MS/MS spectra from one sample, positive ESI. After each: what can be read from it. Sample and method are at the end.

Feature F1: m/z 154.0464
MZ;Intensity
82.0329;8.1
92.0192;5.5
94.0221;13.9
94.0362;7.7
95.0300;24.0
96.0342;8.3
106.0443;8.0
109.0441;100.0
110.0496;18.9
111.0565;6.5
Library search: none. Tentative formulas, best first: C8H6F2N+ (score 0.08, explains 48%). Retention 12 s.

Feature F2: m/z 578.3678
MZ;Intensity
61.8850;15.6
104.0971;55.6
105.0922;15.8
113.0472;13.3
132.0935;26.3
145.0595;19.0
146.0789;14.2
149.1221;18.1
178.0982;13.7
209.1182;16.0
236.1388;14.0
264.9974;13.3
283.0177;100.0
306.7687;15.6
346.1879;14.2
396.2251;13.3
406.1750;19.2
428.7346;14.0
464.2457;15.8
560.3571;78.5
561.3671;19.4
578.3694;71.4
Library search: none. No formula scored well. Losses from the precursor: H2O to 560.3571. Small ions: 145.0595 C5H9N2O3+, 105.0922 C5H13O2+. Retention 322 s.

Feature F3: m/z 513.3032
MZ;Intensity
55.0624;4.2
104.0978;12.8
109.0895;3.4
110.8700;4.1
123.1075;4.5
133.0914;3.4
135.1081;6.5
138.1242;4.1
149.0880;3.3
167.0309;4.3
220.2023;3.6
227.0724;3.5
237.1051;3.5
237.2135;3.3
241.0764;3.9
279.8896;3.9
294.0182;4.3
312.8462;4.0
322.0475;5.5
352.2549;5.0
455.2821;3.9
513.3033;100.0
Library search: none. No formula scored well. Retention 370 s.

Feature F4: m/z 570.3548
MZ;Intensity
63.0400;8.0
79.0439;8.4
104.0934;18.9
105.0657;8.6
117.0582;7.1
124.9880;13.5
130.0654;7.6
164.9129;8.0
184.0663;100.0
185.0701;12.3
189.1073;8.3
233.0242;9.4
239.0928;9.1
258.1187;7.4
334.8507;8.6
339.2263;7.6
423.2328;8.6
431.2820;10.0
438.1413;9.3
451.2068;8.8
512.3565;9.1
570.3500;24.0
Tentatively the lipid LPC 22:5 (C30H52NO7P, [M+H]+). This scan alone may not settle the call. Retention 379 s.
Peak assignments: 570.3500 precursor | 423.2328 C23H36O5P+ | 130.0654 C9H8N+

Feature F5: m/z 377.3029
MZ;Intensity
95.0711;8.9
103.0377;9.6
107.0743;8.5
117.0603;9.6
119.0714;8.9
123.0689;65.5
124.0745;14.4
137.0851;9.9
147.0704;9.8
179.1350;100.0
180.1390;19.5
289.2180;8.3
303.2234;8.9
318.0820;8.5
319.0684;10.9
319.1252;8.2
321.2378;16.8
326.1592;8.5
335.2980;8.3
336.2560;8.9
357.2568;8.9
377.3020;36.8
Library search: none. No formula scored well. Small ions: 103.0377 C4H7O3+. Retention 453 s.

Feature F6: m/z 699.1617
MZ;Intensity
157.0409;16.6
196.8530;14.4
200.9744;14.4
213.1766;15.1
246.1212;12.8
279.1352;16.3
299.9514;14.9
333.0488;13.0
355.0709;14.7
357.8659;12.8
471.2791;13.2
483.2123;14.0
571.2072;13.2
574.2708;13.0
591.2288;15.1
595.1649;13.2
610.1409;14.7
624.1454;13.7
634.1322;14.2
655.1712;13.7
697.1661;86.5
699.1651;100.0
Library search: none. No formula scored well. Losses from the precursor: CO2 to 655.1712. Retention 479 s.

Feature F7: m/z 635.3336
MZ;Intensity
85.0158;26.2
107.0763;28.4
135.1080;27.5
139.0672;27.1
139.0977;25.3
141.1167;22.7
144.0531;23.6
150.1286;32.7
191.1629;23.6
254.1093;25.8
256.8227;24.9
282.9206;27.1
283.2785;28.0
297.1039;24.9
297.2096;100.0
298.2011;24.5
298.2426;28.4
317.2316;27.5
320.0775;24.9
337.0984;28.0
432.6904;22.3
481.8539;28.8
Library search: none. No formula scored well. Small ions: 150.1286 C10H16N+. Retention 504 s.

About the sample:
Organism: Porites
Acquired on: maXis
Study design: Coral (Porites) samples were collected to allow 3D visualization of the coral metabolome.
Material: coral tissue
Project: 3D Coral Metabolomics
Tags: coral
